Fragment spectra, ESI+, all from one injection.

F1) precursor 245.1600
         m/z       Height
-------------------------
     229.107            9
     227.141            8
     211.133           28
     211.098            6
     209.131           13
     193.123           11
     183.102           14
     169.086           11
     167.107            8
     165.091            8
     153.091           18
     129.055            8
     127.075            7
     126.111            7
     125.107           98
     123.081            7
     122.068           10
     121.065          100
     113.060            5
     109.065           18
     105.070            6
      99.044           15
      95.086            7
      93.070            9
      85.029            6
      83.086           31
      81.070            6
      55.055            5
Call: Low-mass fragments fit 125.107 C7H13N2+. Candidate ion formulas, none certain: C10H21N4O3+, score 0.50. RT = 1.9 min

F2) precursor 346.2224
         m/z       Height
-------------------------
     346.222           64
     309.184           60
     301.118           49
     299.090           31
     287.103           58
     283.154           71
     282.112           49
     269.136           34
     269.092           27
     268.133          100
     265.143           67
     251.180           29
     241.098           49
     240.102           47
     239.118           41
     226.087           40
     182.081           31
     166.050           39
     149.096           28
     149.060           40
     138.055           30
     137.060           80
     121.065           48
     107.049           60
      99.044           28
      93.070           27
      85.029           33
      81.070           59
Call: Reads as metal adduct ion. RT = 1.9 min

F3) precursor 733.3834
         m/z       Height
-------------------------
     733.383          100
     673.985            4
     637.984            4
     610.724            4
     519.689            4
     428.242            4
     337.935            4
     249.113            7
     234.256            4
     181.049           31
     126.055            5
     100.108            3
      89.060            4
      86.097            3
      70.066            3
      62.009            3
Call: Low-mass fragments fit 89.060 C4H9O2+, 86.097 C5H12N+, 70.066 C4H8N+. RT = 1.9 min

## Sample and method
Sample origin: Homo sapiens
MS platform: Q Exactive
Sample: extract: ethanol-water (9:1); method: C18 reverse phase, positive ESI, Q Exactive; material: feces; time: day 14
